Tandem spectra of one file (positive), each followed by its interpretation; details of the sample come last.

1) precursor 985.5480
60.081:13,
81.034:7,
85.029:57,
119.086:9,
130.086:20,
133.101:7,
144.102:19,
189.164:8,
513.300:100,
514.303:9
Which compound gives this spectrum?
Small ions: 144.102 C7H14NO2+, 130.086 C6H12NO2+, 119.086 C9H11+, 85.029 C4H5O2+, 81.034 C5H5O+, 60.081 C3H10N+. Observed at 285 s.

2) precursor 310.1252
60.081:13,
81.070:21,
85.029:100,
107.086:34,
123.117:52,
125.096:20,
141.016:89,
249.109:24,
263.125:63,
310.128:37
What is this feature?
Small ions: 125.096 C8H13O+, 123.117 C9H15+, 107.086 C8H11+, 85.029 C4H5O2+, 81.070 C6H9+, 60.081 C3H10N+. Observed at 284 s.

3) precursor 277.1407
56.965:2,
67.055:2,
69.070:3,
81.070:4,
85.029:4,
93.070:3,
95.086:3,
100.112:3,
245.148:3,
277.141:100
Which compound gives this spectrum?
Small ions: 100.112 C6H14N+, 95.086 C7H11+, 93.070 C7H9+, 85.029 C4H5O2+, 81.070 C6H9+, 69.070 C5H9+, 67.055 C5H7+. Observed at 283 s.

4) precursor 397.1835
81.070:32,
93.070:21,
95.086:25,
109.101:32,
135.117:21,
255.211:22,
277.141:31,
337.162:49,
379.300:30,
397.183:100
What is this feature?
Neutral losses: C2H4O2 to 337.162. Small ions: 135.117 C10H15+, 109.101 C8H13+, 95.086 C7H11+, 93.070 C7H9+, 81.070 C6H9+. Observed at 283 s.

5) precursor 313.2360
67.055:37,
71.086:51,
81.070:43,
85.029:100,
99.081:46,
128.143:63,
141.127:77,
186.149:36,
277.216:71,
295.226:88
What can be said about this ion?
Neutral losses: H2O to 295.226, 2 H2O to 277.216. Small ions: 141.127 C9H17O+, 128.143 C8H18N+, 99.081 C6H11O+, 85.029 C4H5O2+, 81.070 C6H9+, 71.086 C5H11+, 67.055 C5H7+. Observed at 287 s.

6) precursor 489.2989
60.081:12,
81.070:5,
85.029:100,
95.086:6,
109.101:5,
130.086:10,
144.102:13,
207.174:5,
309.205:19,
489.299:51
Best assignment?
Small ions: 144.102 C7H14NO2+, 130.086 C6H12NO2+, 95.086 C7H11+, 85.029 C4H5O2+, 81.070 C6H9+, 60.081 C3H10N+. Candidate ion formulas, none certain: C24H45N2O6S+ (score 0.31, explains 100%). Observed at 284 s.

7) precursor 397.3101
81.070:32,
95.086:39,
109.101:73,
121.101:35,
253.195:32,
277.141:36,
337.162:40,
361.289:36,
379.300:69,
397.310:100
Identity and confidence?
Neutral losses: H2O to 379.300, 2 H2O to 361.289. Small ions: 121.101 C9H13+, 109.101 C8H13+, 95.086 C7H11+, 81.070 C6H9+. Observed at 285 s.

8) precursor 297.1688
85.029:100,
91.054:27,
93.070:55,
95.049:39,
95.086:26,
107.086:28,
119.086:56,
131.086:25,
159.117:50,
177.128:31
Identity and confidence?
Small ions: 159.117 C12H15+, 131.086 C10H11+, 119.086 C9H11+, 107.086 C8H11+, 95.086 C7H11+, 95.049 C6H7O+, 93.070 C7H9+, 91.054 C7H7+, 85.029 C4H5O2+. Observed at 287 s.

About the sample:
Source: Homo sapiens
Instrument: Q Exactive
Study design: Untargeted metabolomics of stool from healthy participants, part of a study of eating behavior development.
This injection: clinical group: healthy; material: stool; extract: ethanol-water (9:1); method: C18 RP-UHPLC, Q Exactive, positive mode
Data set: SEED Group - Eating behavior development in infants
